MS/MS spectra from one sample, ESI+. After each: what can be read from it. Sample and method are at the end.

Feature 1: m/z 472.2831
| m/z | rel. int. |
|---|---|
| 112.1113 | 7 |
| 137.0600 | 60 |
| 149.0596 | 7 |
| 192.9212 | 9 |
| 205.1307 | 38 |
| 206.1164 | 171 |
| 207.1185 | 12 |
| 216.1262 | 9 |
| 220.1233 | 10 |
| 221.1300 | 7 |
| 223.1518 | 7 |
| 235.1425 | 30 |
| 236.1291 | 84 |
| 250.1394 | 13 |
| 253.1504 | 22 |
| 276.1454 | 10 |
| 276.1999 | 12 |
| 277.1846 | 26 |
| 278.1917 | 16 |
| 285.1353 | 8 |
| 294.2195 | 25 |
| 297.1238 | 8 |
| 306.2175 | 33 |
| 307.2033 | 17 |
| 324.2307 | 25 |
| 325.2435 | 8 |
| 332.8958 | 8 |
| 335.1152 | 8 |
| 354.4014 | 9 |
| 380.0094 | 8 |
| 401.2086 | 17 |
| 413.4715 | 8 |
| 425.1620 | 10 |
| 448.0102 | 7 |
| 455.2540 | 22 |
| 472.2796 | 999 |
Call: Best ion formula, uncertain: C26H38N3O5+. Estimated probability 0.64. Retention 2.7 min.
Peak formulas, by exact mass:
- 112.1113 C7H14N+
- 137.0600 C8H9O2+
- 149.0596 C9H9O2+
- 206.1164 C12H16NO2+
- 221.1300 C12H17N2O2+
- 235.1425 C13H19N2O2+
- 236.1291 C13H18NO3+
- 250.1394 C9H20N3O5+
- 278.1917 C20H24N+
- 297.1238 C17H17N2O3+
- 306.2175 C17H28N3O2+
- 401.2086 C22H29N2O5+ (loss of C4H9N)
- 455.2540 C26H35N2O5+ (loss of NH3)
- 472.2796 C26H38N3O5+ precursor
Candidates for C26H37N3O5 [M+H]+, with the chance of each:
- COc1cc(CCC(=O)NCCCN(CCCCN)C(=O)CCc2ccc(O)cc2)ccc1O (in silico): 0.07
- COc1cc(CCC(=O)NCCCCNCCCNC(=O)CCc2ccc(O)cc2)ccc1O (in silico): 0.03
- something else: 0.90

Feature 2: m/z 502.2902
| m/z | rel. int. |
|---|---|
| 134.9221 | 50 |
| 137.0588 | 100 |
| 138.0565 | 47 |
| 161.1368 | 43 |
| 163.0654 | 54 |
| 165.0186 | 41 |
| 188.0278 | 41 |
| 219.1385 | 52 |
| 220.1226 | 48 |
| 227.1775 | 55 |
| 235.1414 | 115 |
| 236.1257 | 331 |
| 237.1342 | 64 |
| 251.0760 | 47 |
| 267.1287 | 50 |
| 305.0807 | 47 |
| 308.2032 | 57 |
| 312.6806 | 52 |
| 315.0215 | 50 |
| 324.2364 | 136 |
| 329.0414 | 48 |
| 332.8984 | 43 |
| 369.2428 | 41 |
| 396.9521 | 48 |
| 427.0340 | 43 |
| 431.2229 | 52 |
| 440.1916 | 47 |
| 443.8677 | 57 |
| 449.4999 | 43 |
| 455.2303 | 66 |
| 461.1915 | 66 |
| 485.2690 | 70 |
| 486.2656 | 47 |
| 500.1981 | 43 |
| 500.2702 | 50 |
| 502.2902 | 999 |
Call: Best ion formula, uncertain: C27H40N3O6+. A better scan would help confirm this. Retention 2.7 min.

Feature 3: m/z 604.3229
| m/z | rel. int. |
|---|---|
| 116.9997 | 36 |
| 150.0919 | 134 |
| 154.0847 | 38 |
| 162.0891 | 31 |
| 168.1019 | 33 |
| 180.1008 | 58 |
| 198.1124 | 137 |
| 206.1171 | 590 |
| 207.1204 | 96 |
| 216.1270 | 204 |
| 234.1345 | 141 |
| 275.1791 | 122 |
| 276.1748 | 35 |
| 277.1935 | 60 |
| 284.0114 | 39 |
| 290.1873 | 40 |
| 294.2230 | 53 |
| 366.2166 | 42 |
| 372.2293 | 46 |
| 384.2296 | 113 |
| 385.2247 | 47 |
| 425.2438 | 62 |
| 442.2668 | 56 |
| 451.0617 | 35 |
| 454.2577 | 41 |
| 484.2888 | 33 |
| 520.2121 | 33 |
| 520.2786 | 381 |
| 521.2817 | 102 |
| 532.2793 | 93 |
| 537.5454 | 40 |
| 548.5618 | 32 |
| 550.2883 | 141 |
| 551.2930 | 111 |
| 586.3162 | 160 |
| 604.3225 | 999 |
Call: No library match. Ranked ion formulas (unconfirmed): C31H46N3O9+ 0.26. Precursor loses 3 H2O to 550.2883. Retention 2.6 min.

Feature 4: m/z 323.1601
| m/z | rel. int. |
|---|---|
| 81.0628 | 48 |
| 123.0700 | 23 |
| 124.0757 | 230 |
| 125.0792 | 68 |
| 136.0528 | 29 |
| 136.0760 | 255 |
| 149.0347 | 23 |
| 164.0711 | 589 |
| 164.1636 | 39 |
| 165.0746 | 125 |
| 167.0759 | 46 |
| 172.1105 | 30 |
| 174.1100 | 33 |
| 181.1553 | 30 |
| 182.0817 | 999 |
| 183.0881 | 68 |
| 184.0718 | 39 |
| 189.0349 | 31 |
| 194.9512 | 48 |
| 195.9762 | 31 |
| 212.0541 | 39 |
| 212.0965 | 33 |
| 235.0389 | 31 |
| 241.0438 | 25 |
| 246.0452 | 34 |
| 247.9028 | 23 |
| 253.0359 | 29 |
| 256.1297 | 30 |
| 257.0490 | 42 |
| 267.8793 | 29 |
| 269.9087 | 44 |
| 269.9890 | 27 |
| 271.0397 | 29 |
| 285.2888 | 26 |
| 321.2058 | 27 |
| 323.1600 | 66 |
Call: Best ion formula, uncertain: C16H23N2O5+. Estimated probability 0.51. Retention 2.6 min.
Peak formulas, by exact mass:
- 124.0757 C7H10NO+
- 136.0760 C8H10NO+
- 164.0711 C9H10NO2+
- 182.0817 C9H12NO3+
- 323.1600 C16H23N2O5+ precursor

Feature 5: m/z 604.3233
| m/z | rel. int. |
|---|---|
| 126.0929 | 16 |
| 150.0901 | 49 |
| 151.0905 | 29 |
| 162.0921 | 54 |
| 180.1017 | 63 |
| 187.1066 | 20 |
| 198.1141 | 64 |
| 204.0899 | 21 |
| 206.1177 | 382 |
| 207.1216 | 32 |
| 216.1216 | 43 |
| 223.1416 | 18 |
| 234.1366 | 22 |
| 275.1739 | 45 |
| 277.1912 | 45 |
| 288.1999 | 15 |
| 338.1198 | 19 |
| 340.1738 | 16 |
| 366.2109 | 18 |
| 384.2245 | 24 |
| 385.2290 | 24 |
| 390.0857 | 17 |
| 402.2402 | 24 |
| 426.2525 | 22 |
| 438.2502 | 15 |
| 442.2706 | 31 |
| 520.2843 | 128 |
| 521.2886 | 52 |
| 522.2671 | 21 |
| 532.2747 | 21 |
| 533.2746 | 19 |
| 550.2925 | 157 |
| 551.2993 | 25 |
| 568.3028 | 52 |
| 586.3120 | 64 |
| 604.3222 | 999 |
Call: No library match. Ranked ion formulas (unconfirmed): C29H51NO10P+ 0.66; C31H46N3O9+ 0.18. If right, neutral C29H50NO10P, [M+H]+. If C29H51NO10P+: peaks explained: 586.3120 C29H49NO9P+, 568.3028 C29H47NO8P+, 551.2993 C26H48O10P+, 550.2925 C29H45NO7P+, 520.2843 C28H43NO6P+, 442.2706 C23H41NO5P+, 402.2402 C20H37NO5P+, 340.1738 C17H26NO6+, 338.1198 C9H25NO10P+, 277.1912 C14H30O3P+, 216.1216 C10H18NO4+, 206.1177 C12H16NO2+, 198.1141 C10H16NO3+, 180.1017 C10H14NO2+, 162.0921 C10H12NO+, 150.0901 C9H12NO+. Precursor loses H2O to 586.3120, 2 H2O to 568.3028, 3 H2O to 550.2925. Retention 2.6 min.

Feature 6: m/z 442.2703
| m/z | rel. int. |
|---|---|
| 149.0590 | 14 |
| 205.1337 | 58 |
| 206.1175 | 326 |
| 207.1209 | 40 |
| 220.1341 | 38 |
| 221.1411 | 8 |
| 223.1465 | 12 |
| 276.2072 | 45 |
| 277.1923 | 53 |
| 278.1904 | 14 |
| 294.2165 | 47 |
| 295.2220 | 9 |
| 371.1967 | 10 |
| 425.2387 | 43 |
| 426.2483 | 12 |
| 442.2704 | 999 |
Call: C25H36N3O4+; most likely C25H35N3O4 as [M+H]+. No structure assigned. Likely class: Phenols. Estimated probability 0.88. Retention 2.6 min.
Peak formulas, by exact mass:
- 149.0590 C9H9O2+
- 205.1337 C12H17N2O+
- 206.1175 C12H16NO2+
- 220.1341 C13H18NO2+
- 276.2072 C16H26N3O+
- 277.1923 C16H25N2O2+
- 278.1904 C20H24N+
- 294.2165 C16H28N3O2+
- 442.2704 C25H36N3O4+ precursor
Candidates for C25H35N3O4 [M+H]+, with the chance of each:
- NCCCCN(CCCNC(=O)CCc1ccc(O)cc1)C(=O)CCc1ccc(O)cc1 (in silico): 0.11
- O=C(CCc1ccc(O)cc1)NCCCCNCCCNC(=O)CCc1ccc(O)cc1 (in silico): 0.05
- something else: 0.84

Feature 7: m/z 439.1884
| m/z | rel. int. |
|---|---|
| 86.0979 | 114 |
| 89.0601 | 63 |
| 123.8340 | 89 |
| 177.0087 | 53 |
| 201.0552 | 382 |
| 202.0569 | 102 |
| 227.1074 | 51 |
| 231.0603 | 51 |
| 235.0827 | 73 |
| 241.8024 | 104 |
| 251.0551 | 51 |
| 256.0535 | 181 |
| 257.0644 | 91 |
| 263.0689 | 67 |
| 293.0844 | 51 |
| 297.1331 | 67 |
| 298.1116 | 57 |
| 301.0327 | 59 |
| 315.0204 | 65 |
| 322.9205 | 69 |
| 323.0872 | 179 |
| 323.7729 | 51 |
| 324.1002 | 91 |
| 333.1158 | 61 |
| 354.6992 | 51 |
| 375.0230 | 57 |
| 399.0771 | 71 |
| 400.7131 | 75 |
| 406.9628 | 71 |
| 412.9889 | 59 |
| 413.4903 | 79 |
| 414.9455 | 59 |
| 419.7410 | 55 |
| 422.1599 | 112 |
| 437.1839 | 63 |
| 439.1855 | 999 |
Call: Best ion formula, uncertain: C24H27N2O6+. A better scan would help confirm this. Retention 2.8 min.

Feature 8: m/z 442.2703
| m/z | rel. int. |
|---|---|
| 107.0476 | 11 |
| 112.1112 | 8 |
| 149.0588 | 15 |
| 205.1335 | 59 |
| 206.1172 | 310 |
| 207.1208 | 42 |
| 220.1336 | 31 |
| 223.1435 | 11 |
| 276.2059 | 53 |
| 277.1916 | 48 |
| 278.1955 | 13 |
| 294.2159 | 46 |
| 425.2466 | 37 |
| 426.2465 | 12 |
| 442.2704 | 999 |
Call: C25H36N3O4+; most likely C25H35N3O4 as [M+H]+. No structure assigned. Estimated probability 0.88. Retention 2.6 min.
Peak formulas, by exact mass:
- 149.0588 C9H9O2+
- 205.1335 C12H17N2O+
- 206.1172 C12H16NO2+
- 220.1336 C13H18NO2+
- 276.2059 C16H26N3O+
- 277.1916 C16H25N2O2+
- 294.2159 C16H28N3O2+
- 425.2466 C25H33N2O4+ (loss of NH3)
- 442.2704 C25H36N3O4+ precursor
Candidates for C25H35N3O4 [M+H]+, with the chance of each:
- NCCCCN(CCCNC(=O)CCc1ccc(O)cc1)C(=O)CCc1ccc(O)cc1 (in silico): 0.11
- O=C(CCc1ccc(O)cc1)NCCCCNCCCNC(=O)CCc1ccc(O)cc1 (in silico): 0.05
- something else: 0.84

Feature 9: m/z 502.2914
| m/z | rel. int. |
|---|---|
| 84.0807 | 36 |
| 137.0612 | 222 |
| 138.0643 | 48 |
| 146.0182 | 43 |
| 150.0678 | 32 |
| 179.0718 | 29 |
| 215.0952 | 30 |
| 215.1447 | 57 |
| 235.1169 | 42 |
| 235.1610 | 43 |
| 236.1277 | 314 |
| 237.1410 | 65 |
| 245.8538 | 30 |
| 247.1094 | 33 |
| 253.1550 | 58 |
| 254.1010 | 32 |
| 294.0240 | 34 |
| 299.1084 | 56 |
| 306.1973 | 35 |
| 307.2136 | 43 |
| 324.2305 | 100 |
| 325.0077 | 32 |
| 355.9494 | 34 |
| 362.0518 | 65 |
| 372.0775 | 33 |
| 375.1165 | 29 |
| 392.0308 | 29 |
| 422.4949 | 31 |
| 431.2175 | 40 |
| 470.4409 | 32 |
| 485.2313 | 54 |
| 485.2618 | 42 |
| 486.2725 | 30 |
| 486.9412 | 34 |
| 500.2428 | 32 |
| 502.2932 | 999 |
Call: Best ion formula, uncertain: C27H40N3O6+. Estimated probability 0.54. Retention 2.7 min.
Peak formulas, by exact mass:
- 84.0807 C5H10N+
- 179.0718 C10H11O3+
- 215.1447 C15H19O+
- 235.1169 C10H19O6+
- 236.1277 C13H18NO3+
- 247.1094 C13H15N2O3+
- 253.1550 C13H21N2O3+
- 254.1010 C12H16NO5+
- 306.1973 C20H24N3+
- 307.2136 C15H31O6+
- 431.2175 C23H31N2O6+ (loss of C4H9N)
- 485.2618 C27H37N2O6+ (loss of NH3)
- 502.2932 C27H40N3O6+ precursor

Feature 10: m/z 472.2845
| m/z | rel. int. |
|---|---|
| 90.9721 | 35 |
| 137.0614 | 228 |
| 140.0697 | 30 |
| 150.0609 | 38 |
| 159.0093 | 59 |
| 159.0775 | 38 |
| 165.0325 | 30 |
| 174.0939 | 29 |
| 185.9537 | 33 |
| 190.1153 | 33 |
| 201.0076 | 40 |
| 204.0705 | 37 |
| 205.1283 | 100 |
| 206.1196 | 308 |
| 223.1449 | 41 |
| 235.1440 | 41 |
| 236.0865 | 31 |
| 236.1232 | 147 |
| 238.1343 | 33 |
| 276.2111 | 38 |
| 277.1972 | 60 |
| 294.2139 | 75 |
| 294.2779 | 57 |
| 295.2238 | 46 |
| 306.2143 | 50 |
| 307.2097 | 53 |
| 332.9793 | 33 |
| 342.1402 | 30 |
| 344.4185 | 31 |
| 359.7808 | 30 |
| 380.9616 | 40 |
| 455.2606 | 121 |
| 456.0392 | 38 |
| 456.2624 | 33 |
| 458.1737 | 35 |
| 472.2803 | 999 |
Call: Best ion formula, uncertain: C26H38N3O5+. A better scan would help confirm this. Retention 2.6 min.

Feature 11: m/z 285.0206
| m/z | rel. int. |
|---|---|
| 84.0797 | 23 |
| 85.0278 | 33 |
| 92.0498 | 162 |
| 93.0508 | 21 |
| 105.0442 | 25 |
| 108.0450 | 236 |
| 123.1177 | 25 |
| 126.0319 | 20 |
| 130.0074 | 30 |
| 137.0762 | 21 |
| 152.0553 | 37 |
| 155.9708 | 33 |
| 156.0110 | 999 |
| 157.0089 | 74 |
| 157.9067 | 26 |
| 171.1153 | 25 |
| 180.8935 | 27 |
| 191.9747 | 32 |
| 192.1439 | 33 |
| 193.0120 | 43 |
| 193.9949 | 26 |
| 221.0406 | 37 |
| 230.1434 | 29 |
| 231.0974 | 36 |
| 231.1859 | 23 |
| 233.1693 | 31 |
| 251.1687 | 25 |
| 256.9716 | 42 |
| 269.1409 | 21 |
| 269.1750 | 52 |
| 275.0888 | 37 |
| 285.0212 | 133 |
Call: [M+H]+ of C10H9ClN4O2S, probably Sulfachloropyridazine, Nc1ccc(S(=O)(=O)Nc2ccc(Cl)nn2)cc1. Likely class: Benzene and substituted derivatives. Estimated probability 0.72. Retention 2.6 min.
Peak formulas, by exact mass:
- 92.0498 C6H6N+ (piece *c1ccc(N)cc1)
- 108.0450 C6H6NO+
- 156.0110 C6H6NO2S+ (piece *S(=O)(=O)c1ccc(N)cc1)
- 285.0212 C10H10ClN4O2S+ precursor
Candidates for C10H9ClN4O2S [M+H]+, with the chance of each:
- Sulfachloropyridazine, Nc1ccc(S(=O)(=O)Nc2ccc(Cl)nn2)cc1: 0.72
- Sulfaclozine, Nc1ccc(S(=O)(=O)Nc2cncc(Cl)n2)cc1: 0.09
- something else: 0.19

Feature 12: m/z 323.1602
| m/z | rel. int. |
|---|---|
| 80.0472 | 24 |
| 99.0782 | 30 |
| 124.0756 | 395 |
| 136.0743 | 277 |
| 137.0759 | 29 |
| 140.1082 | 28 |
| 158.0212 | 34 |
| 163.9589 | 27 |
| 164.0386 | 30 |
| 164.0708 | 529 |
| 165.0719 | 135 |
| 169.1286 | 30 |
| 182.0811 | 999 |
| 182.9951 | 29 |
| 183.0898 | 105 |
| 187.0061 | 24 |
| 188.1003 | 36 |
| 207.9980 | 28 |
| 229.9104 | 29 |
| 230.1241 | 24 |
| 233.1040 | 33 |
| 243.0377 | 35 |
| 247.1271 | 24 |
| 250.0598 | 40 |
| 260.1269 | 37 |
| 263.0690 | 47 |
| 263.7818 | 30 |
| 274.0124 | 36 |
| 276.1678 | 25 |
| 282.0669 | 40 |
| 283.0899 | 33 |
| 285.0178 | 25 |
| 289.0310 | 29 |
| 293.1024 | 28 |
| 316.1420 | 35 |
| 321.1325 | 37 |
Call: Best ion formula, uncertain: C16H23N2O5+. Estimated probability 0.51. Retention 2.7 min.
Peak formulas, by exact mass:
- 124.0756 C7H10NO+
- 164.0708 C9H10NO2+
- 182.0811 C9H12NO3+

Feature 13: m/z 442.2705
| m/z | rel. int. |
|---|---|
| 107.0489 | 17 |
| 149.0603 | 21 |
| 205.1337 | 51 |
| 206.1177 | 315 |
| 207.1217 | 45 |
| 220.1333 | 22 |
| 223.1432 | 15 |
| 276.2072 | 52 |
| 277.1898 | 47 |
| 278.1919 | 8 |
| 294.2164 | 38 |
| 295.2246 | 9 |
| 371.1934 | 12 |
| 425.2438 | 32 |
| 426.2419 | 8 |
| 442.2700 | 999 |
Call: C25H36N3O4+; most likely C25H35N3O4 as [M+H]+. No structure assigned. Likely class: Phenols. Estimated probability 0.88. Retention 2.6 min.
Peak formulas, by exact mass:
- 107.0489 C7H7O+
- 149.0603 C9H9O2+
- 205.1337 C12H17N2O+
- 206.1177 C12H16NO2+
- 220.1333 C13H18NO2+
- 223.1432 C12H19N2O2+
- 276.2072 C16H26N3O+
- 277.1898 C16H25N2O2+
- 294.2164 C16H28N3O2+
- 425.2438 C25H33N2O4+ (loss of NH3)
- 442.2700 C25H36N3O4+ precursor
Candidates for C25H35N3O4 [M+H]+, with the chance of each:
- NCCCCN(CCCNC(=O)CCc1ccc(O)cc1)C(=O)CCc1ccc(O)cc1 (in silico): 0.11
- O=C(CCc1ccc(O)cc1)NCCCCNCCCNC(=O)CCc1ccc(O)cc1 (in silico): 0.05
- something else: 0.84

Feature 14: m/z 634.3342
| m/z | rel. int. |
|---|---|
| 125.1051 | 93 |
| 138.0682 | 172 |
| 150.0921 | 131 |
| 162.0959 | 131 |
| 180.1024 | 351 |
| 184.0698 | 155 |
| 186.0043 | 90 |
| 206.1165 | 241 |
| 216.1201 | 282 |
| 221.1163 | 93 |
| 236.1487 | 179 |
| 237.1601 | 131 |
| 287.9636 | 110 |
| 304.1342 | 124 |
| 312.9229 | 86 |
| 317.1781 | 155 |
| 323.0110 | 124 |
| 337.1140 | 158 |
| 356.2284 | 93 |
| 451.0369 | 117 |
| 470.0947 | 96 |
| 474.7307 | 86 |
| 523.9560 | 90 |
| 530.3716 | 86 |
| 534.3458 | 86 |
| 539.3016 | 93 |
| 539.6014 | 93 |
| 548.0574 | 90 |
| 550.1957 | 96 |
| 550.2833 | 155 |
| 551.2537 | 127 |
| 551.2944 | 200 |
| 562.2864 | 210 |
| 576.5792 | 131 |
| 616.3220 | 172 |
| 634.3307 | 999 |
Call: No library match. Ranked ion formulas (unconfirmed): C35H49NNaO8+ 0.15. Precursor loses H2O to 616.3220. Small ions: 150.0921 C9H12NO+. Retention 2.6 min.

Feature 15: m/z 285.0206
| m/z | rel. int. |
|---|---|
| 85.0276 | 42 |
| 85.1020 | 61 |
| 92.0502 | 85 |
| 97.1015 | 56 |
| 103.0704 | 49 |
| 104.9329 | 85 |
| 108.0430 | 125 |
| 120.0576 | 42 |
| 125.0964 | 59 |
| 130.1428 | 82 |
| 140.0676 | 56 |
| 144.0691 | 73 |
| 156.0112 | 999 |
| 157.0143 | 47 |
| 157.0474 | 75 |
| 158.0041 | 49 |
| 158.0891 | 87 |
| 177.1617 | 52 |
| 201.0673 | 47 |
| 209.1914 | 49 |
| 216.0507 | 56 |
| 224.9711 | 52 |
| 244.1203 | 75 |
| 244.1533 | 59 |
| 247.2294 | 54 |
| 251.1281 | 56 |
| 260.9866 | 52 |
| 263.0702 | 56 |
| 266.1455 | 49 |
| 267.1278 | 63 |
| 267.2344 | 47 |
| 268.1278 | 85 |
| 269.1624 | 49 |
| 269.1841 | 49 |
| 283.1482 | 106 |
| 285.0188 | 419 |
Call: Tentatively Sulfachloropyridazine, Nc1ccc(S(=O)(=O)Nc2ccc(Cl)nn2)cc1 (C10H9ClN4O2S, [M+H]+). Likely class: Benzene and substituted derivatives. Estimated probability 0.56. Retention 2.5 min.
Peak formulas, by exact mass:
- 85.0276 C4H5O2+
- 92.0502 C6H6N+
- 156.0112 C6H6NO2S+
- 285.0188 C10H10ClN4O2S+ precursor
Candidates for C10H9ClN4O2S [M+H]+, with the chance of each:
- Sulfachloropyridazine, Nc1ccc(S(=O)(=O)Nc2ccc(Cl)nn2)cc1: 0.56
- Sulfaclozine, Nc1ccc(S(=O)(=O)Nc2cncc(Cl)n2)cc1: 0.37
- something else: 0.07

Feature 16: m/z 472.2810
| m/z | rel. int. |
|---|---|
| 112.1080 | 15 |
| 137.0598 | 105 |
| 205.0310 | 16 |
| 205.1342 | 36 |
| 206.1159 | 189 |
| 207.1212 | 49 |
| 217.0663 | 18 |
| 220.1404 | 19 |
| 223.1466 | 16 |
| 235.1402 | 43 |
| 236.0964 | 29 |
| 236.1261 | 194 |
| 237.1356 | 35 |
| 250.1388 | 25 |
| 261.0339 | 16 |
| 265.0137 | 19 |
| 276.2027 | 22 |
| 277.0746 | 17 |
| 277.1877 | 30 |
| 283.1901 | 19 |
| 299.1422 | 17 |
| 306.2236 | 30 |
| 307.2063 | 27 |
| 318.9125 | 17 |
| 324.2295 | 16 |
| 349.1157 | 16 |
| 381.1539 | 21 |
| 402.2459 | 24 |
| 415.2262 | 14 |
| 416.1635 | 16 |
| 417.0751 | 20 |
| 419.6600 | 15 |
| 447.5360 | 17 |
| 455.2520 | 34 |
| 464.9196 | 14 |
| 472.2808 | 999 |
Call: C26H38N3O5+; most likely C26H37N3O5 as [M+H]+. No structure assigned. Likely class: Phenols. A better scan would help confirm this. Estimated probability 0.88. Retention 2.7 min.
Peak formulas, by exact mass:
- 137.0598 C8H9O2+
- 205.1342 C12H17N2O+
- 217.0663 C16H9O+
- 223.1466 C17H19+
- 236.1261 C8H18N3O5+
- 250.1388 C9H20N3O5+
- 283.1901 C16H27O4+
- 306.2236 C22H28N+
- 307.2063 C22H27O+
- 324.2295 C17H30N3O3+
- 455.2520 C26H35N2O5+ (loss of NH3)
- 472.2808 C26H38N3O5+ precursor

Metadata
Species: Homo sapiens
Acquired on: impact
Sample metadata: clinical group: healthy; extract: ethanol-water (9:1); material: feces; method: C18 reverse phase, ESI positive, Maxis Impact HD; time: day 24
Project: Malawi Legume Study
Accession: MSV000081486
